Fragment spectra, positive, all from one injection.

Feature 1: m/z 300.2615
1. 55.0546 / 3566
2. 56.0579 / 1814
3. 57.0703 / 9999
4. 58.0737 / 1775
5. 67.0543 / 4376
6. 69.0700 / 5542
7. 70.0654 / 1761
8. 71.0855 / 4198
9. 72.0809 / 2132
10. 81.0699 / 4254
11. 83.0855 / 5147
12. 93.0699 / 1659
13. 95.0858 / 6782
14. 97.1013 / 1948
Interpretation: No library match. No confident formula. By mass alone: 97.1013 C7H13+, 95.0858 C7H11+, 93.0699 C7H9+, 83.0855 C6H11+, 81.0699 C6H9+, 72.0809 C4H10N+, 71.0855 C5H11+, 70.0654 C4H8N+, 69.0700 C5H9+, 67.0543 C5H7+, 57.0703 C4H9+, 55.0546 C4H7+. Possible markers: 70.0654 (proline immonium). RT = 11 s

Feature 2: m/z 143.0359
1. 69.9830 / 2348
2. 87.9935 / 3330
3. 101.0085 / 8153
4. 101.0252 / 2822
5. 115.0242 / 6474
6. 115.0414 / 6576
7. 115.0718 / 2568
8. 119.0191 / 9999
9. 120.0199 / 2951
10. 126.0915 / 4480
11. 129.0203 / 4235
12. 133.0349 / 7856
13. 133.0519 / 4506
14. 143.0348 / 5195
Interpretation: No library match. No confident formula. Mass differences fit CO to 115.0414, C2H2O to 101.0252. RT = 21 s

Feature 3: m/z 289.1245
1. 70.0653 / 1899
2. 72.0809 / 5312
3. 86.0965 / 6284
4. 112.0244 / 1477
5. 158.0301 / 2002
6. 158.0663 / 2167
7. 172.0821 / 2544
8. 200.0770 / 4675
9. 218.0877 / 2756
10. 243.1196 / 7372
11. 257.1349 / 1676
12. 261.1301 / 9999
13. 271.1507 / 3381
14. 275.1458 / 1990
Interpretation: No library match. No confident formula. Mass differences fit CO to 261.1301, CH2O2 to 243.1196. By mass alone: 86.0965 C5H12N+, 72.0809 C4H10N+, 70.0653 C4H8N+. Possible markers: 86.0965 (leucine or isoleucine immonium), 70.0653 (proline immonium). RT = 22 s

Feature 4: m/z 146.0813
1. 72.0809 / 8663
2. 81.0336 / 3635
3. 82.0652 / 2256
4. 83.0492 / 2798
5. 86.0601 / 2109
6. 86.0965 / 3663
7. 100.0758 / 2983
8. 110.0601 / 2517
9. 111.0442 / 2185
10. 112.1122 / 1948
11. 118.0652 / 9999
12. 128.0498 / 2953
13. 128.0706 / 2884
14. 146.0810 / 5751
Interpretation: Ion formula probably C6H12NO3+. (p = 0.75). RT = 51 s.
Peaks: 146.0810: precursor; 128.0706: C6H10NO2+; 111.0442: C6H7O2+; 110.0601: C6H8NO+; 100.0758: C5H10NO+; 86.0601: C4H8NO+; 83.0492: C5H7O+; 82.0652: C5H8N+; 81.0336: C5H5O+; 72.0809: C4H10N+

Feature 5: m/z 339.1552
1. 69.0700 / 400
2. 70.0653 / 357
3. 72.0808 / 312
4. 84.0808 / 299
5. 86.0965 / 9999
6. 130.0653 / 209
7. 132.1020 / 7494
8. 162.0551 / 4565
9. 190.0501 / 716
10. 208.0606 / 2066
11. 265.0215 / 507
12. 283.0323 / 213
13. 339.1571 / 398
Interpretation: Ion formula probably C16H23N2O6+. (p = 0.69). RT = 66 s.
Peaks: 339.1571: precursor; 208.0606: C10H10NO4+; 190.0501: C10H8NO3+; 162.0551: C9H8NO2+; 132.1020: C6H14NO2+; 86.0965: C5H12N+; 69.0700: C5H9+

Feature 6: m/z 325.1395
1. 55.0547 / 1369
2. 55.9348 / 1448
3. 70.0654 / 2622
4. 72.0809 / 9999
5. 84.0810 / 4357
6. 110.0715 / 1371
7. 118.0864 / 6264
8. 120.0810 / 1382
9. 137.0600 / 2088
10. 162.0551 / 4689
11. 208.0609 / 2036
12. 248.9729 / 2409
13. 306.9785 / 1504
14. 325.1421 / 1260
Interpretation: Ion formula probably C15H21N2O6+. (p = 0.53). RT = 81 s.
Peaks: 325.1421: precursor; 208.0609: C10H10NO4+; 162.0551: C9H8NO2+; 137.0600: C8H9O2+; 120.0810: C8H10N+; 118.0864: C5H12NO2+; 84.0810: C5H10N+; 72.0809: C4H10N+; 70.0654: C4H8N+; 55.0547: C4H7+

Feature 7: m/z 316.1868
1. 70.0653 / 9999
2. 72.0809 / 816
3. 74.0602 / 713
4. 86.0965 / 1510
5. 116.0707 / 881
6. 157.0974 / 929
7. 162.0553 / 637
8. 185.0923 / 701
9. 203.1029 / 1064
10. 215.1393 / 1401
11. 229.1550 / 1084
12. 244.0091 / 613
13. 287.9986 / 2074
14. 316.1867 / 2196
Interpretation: [M+H]+ of C14H25N3O5; a weak lead is Ser-Pro-Ile, CCC(C)C(NC(=O)C1CCCN1C(=O)C(N)CO)C(=O)O or something close to it. (p = 0.51). RT = 87 s.
Peaks: 316.1867: precursor; 229.1550: C11H21N2O3+; 215.1393: C10H19N2O3+; 203.1029: C8H15N2O4+; 185.0923: C8H13N2O3+; 162.0553: C9H8NO2+; 157.0974: C7H13N2O2+; 116.0707: C5H10NO2+; 86.0965: C5H12N+; 74.0602: C3H8NO+; 72.0809: C4H10N+; 70.0653: C4H8N+
Ranked candidates for C14H25N3O5 [M+H]+: Ser-Pro-Ile, CCC(C)C(NC(=O)C1CCCN1C(=O)C(N)CO)C(=O)O 51%; Ser-Pro-Leu, CC(C)CC(NC(=O)C1CCCN1C(=O)C(N)CO)C(=O)O 10%; not listed 39%

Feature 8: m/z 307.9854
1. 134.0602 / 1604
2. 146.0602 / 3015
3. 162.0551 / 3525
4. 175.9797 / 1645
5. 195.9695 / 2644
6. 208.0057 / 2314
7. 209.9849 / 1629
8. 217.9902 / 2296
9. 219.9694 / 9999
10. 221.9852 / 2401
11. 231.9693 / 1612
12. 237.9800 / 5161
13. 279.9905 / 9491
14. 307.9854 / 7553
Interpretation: Probably not a sample metabolite as such: iron adduct ion, FeC11H10NO6+. (p = 0.86). RT = 91 s

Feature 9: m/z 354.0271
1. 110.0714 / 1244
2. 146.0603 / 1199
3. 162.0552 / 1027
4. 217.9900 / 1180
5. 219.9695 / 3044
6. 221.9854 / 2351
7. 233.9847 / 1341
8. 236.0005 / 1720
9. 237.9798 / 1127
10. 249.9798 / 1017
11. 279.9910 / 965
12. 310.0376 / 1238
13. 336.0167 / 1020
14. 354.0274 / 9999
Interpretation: Probably not a sample metabolite as such: iron adduct ion, FeC13H16NO7+. (p = 0.72). RT = 91 s

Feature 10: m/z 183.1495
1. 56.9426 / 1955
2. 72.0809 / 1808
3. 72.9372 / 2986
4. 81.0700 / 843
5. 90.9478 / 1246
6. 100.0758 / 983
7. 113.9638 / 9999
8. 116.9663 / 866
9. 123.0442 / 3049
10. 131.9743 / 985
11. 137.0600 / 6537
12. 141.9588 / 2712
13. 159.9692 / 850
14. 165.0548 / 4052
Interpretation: Ion formula probably C10H19N2O+. This spectrum alone may not be enough to confirm it. Much of the strong signal is not assigned to this ion. RT = 99 s

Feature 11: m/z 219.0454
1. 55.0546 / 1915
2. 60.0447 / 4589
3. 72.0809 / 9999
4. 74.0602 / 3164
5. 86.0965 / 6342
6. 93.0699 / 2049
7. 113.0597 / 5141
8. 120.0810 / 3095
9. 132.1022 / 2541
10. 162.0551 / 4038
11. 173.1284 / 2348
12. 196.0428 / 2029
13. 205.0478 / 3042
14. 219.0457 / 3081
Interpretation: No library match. No confident formula. By mass alone: 113.0597 C6H9O2+, 74.0602 C3H8NO+, 72.0809 C4H10N+, 60.0447 C2H6NO+, 55.0546 C4H7+. RT = 103 s

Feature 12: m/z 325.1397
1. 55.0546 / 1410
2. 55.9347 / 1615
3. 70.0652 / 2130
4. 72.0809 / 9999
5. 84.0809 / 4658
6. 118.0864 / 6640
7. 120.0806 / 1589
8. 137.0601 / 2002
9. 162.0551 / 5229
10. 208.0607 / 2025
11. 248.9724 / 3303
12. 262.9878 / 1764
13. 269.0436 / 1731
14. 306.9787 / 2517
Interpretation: Ion formula probably C15H21N2O6+. (p = 0.53). RT = 114 s.
Peaks: 208.0607: C10H10NO4+; 162.0551: C9H8NO2+; 137.0601: C8H9O2+; 120.0806: C8H10N+; 118.0864: C5H12NO2+; 84.0809: C5H10N+; 72.0809: C4H10N+; 70.0652: C4H8N+; 55.0546: C4H7+

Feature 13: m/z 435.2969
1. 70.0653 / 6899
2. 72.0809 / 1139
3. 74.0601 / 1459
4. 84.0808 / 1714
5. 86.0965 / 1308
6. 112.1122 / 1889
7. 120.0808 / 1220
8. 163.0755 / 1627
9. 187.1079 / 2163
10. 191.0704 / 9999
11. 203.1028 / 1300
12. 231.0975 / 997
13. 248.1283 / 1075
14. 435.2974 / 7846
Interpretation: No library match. Tentative formulas, best first: C23H39N4O4+, score 0.64. The first would be C23H38N4O4 as [M+H]+. If C23H39N4O4+: fragment formulas: 248.1283 C14H18NO3+, 203.1028 C8H15N2O4+, 191.0704 C11H11O3+, 187.1079 C8H15N2O3+, 163.0755 C10H11O2+, 120.0808 C8H10N+, 112.1122 C7H14N+, 86.0965 C5H12N+, 84.0808 C5H10N+, 74.0601 C3H8NO+, 72.0809 C4H10N+, 70.0653 C4H8N+. RT = 132 s

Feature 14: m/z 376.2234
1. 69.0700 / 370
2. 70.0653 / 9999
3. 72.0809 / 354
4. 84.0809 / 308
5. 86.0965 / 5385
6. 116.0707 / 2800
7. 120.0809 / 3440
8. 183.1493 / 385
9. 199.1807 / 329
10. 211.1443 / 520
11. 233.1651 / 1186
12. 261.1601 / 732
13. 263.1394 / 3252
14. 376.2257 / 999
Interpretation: [M+H]+ of C20H29N3O4; a weak lead is Leu-Phe-Pro, CC(C)CC(N)C(=O)NC(Cc1ccccc1)C(=O)N1CCCC1C(=O)O or something close to it. (p = 0.52). RT = 142 s.
Peaks: 376.2257: precursor; 263.1394: C14H19N2O3+; 261.1601: C15H21N2O2+; 233.1651: C14H21N2O+; 211.1443: C11H19N2O2+; 120.0809: C8H10N+; 116.0707: C5H10NO2+; 86.0965: C5H12N+; 70.0653: C4H8N+
Ranked candidates for C20H29N3O4 [M+H]+: Leu-Phe-Pro, CC(C)CC(N)C(=O)NC(Cc1ccccc1)C(=O)N1CCCC1C(=O)O 25%; Ile-Phe-Pro, CCC(C)C(N)C(=O)NC(Cc1ccccc1)C(=O)N1CCCC1C(=O)O 9%; Phe-Leu-Pro, CC(C)CC(NC(=O)C(N)Cc1ccccc1)C(=O)N1CCCC1C(=O)O 4%; Phe-Ile-Pro, CCC(C)C(NC(=O)C(N)Cc1ccccc1)C(=O)N1CCCC1C(=O)O 4%; not listed 58%

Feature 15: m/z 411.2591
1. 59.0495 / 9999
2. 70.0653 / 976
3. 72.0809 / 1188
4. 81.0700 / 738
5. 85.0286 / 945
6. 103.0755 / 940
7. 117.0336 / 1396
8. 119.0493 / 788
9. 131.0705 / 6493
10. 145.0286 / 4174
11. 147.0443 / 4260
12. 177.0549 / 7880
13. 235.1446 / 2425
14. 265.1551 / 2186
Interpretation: Ion formula probably C19H39O9+. This ion alone may not settle the call. (p = 0.89). RT = 153 s.
Peaks: 177.0549: C10H9O3+; 147.0443: C9H7O2+; 145.0286: C9H5O2+; 131.0705: C6H11O3+; 119.0493: C8H7O+; 117.0336: C8H5O+; 103.0755: C5H11O2+; 85.0286: C4H5O2+; 81.0700: C6H9+; 59.0495: C3H7O+

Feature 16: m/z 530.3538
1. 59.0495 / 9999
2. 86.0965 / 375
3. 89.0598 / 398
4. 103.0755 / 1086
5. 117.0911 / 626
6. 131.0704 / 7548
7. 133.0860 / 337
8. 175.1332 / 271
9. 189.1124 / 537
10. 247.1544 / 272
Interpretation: Ion formula probably C25H48N5O7+. This ion alone may not settle the call. (p = 0.72). RT = 156 s.
Peaks: 189.1124: C9H17O4+; 131.0704: C6H11O3+; 117.0911: C6H13O2+; 103.0755: C5H11O2+; 59.0495: C3H7O+

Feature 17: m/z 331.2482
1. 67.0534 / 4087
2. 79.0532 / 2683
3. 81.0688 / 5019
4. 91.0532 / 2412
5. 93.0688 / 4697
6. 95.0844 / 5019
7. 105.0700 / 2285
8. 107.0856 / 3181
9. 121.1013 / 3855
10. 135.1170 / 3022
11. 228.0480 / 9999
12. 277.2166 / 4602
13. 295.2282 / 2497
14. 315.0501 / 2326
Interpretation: Composition C18H35O5+; not identified further. This ion alone may not settle the call. RT = 157 s

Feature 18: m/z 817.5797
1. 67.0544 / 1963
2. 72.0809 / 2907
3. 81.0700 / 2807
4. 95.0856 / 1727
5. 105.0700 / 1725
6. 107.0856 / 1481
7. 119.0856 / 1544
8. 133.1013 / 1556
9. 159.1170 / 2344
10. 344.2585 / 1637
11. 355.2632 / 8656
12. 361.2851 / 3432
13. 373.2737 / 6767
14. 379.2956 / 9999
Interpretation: Composition C48H81O10+; not identified further. (p = 1.00). RT = 159 s.
Peaks: 373.2737: C24H37O3+; 355.2632: C24H35O2+; 159.1170: C12H15+; 133.1013: C10H13+; 119.0856: C9H11+; 107.0856: C8H11+; 105.0700: C8H9+; 95.0856: C7H11+; 81.0700: C6H9+; 67.0544: C5H7+
Ranked candidates for C24H40O5 [2M+H]+: Muricholic acid, CC(CCC(=O)O)C1CCC2C3C(O)C(O)C4CC(O)CCC4(C)C3CCC12C 28%; 3a,4b,7a-trihydroxy-5b-cholanoic acid, CC(CCC(=O)O)C1CCC2C3C(O)CC4C(O)C(O)CCC4(C)C3CCC12C 4%; 3beta,5alpha,6beta-Trihydroxycholan-24-oic Acid, CC(CCC(=O)O)C1CCC2C3CC(O)C4(O)CC(O)CCC4(C)C3CCC12C 3%; not listed 65%

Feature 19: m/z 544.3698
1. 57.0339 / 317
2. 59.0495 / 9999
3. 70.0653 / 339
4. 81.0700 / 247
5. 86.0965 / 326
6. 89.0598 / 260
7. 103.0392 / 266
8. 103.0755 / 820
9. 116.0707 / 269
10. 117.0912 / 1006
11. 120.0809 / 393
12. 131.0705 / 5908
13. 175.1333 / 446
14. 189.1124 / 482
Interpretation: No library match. Tentative formulas, best first: C25H54NO11+, score 0.67. The first would be C25H50O11 as [M+NH4]+. If C25H54NO11+: peaks explained: 189.1124 C9H17O4+, 175.1333 C9H19O3+, 131.0705 C6H11O3+, 117.0912 C6H13O2+, 103.0755 C5H11O2+, 59.0495 C3H7O+. RT = 160 s

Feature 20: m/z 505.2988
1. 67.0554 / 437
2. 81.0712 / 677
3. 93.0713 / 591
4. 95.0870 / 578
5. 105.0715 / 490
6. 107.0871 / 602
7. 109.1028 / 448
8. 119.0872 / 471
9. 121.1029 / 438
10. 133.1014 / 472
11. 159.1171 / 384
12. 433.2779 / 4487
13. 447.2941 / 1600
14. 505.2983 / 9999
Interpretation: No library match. No confident formula. By mass alone: 159.1171 C12H15+, 133.1014 C10H13+. RT = 160 s

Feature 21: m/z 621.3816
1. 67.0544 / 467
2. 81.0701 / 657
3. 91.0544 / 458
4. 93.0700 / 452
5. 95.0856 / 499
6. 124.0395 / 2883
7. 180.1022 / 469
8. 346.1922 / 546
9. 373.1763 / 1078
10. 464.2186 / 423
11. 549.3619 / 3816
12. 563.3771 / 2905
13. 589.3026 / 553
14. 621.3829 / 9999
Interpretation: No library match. No confident formula. By mass alone: 124.0395 C6H6NO2+, 95.0856 C7H11+, 93.0700 C7H9+, 91.0544 C7H7+, 81.0701 C6H9+, 67.0544 C5H7+. RT = 167 s

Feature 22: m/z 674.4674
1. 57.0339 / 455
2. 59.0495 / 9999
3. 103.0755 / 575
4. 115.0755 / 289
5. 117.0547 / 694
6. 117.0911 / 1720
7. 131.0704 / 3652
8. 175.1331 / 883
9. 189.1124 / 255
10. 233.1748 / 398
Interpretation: Ion formula probably C32H68NO13+. (p = 0.67). RT = 169 s.
Peaks: 175.1331: C9H19O3+; 131.0704: C6H11O3+; 117.0911: C6H13O2+; 117.0547: C5H9O3+; 103.0755: C5H11O2+; 59.0495: C3H7O+; 57.0339: C3H5O+
Ranked candidates for C32H64O13 [M+NH4]+: CC(O)COC(C)COC(C)COC(C)COC(C)COC(C)COC(C)COC(C)COC(C)COC(C)COCC(=O)O (in silico) 13%; not listed 87%

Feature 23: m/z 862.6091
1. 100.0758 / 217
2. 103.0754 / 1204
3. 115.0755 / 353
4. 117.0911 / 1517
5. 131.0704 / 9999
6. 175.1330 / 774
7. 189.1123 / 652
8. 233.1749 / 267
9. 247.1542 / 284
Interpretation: Ion formula probably C42H88NO16+. (p = 0.57). RT = 179 s.
Peaks: 189.1123: C9H17O4+; 175.1330: C9H19O3+; 131.0704: C6H11O3+; 117.0911: C6H13O2+; 103.0754: C5H11O2+
Ranked candidates for C42H84O16 [M+NH4]+: CC(O)COC(C)COC(C)COC(C)COC(C)COC(C)COC(C)COC(C)COC(C)COC(C)COC(C)COC(C)COC(C)COC(C)C(=O)O (in silico) 8%; CC(O)COC(C)COC(C)COC(C)COC(C)COC(C)COC(C)COC(C)COC(C)COC(C)COC(C)COC(C)COC(C)COCCC(=O)O 5%; not listed 87%

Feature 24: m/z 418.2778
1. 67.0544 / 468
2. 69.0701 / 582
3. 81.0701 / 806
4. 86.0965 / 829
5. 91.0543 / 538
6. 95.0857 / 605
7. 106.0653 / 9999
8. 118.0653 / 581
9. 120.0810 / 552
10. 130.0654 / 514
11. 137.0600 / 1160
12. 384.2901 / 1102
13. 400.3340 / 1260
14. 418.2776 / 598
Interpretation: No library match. Tentative formulas, best first: C25H40NO2S+, score 0.85. The first would be C25H39NO2S as [M+H]+. If C25H40NO2S+: fragments: 384.2901 C25H38NO2+, 137.0600 C8H9O2+, 130.0654 C9H8N+, 120.0810 C8H10N+, 118.0653 C8H8N+, 106.0653 C7H8N+, 95.0857 C7H11+, 91.0543 C7H7+, 86.0965 C5H12N+, 81.0701 C6H9+, 69.0701 C5H9+, 67.0544 C5H7+. Mass differences fit H2S to 384.2901. RT = 197 s

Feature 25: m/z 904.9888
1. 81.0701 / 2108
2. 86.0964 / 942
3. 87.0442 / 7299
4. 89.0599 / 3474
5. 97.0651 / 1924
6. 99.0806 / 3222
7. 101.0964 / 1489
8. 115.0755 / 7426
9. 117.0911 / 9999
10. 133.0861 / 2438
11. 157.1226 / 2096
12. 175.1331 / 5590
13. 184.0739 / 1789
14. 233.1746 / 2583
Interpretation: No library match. No confident formula. By mass alone: 157.1226 C9H17O2+, 133.0861 C6H13O3+, 117.0911 C6H13O2+, 115.0755 C6H11O2+, 101.0964 C6H13O+, 99.0806 C6H11O+, 97.0651 C6H9O+, 89.0599 C4H9O2+, 87.0442 C4H7O2+, 86.0964 C5H12N+, 81.0701 C6H9+. Possible markers: 133.0861 (polyethylene glycol unit), 89.0599 (polyethylene glycol unit). RT = 253 s

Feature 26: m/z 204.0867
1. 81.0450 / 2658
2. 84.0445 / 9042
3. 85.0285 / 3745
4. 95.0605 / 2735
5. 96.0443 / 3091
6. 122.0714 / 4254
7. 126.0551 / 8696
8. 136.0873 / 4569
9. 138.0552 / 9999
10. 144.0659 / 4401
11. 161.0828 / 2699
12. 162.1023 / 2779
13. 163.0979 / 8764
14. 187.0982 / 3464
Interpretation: [M+H-H2O]+ of C8H15NO6; a weak lead is N-acetylglucosamine, CC(=O)NC1C(O)OC(CO)C(O)C1O or something close to it. RT = 295 s

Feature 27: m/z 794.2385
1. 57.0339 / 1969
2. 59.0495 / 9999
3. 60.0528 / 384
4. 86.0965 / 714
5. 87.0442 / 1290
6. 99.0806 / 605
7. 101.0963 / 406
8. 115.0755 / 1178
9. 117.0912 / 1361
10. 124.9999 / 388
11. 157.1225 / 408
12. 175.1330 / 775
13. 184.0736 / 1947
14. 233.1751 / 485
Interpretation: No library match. No confident formula. By mass alone: 117.0912 C6H13O2+, 115.0755 C6H11O2+, 99.0806 C6H11O+, 87.0442 C4H7O2+, 86.0965 C5H12N+, 59.0495 C3H7O+, 57.0339 C3H5O+. RT = 299 s

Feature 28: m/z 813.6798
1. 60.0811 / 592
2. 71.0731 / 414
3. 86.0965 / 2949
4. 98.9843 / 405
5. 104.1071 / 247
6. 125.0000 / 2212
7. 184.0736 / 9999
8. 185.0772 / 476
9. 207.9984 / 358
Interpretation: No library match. No confident formula. By mass alone: 86.0965 C5H12N+, 60.0811 C3H10N+. RT = 333 s

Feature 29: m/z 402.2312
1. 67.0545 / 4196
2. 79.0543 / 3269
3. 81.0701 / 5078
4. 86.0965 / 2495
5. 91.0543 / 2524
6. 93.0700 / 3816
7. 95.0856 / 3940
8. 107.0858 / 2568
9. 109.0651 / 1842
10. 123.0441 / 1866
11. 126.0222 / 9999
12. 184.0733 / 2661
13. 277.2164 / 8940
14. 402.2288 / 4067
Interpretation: A weak lead: FA 18:3;O amide of taurine, C20H35NO5S, [M+H]+. (p = 0.59). RT = 347 s.
Peaks: 402.2288: precursor; 277.2164: C18H29O2+; 184.0733: C9H12O4+•; 126.0222: C2H8NO3S+; 123.0441: C7H7O2+; 109.0651: C7H9O+; 107.0858: C8H11+; 95.0856: C7H11+; 93.0700: C7H9+; 91.0543: C7H7+; 86.0965: C5H12N+; 81.0701: C6H9+; 79.0543: C6H7+; 67.0545: C5H7+

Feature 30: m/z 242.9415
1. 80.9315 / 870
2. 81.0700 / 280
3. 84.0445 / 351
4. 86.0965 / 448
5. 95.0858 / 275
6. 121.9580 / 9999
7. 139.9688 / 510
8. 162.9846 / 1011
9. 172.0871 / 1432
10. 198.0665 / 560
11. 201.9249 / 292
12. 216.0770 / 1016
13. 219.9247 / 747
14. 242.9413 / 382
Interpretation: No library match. No confident formula. Mass differences fit SO3 to 162.9846. RT = 355 s

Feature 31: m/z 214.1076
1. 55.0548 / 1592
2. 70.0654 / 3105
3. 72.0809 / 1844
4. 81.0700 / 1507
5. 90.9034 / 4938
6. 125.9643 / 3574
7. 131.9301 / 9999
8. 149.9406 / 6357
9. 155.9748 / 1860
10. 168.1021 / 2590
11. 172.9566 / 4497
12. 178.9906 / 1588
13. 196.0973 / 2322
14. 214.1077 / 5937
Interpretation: Ion formula probably C10H16NO4+. RT = 364 s

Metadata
Sample origin: Mus musculus
Mass spectrometer: Q Exactive
Preparation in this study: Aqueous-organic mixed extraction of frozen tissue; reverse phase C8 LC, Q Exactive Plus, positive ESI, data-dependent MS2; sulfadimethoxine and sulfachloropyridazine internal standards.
Material: colon contents
Time: 12 days post infection
Method: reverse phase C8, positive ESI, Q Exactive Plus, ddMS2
Treatment: uninfected control
Title: Mice GIMap Large-Intestine Positive
Accession: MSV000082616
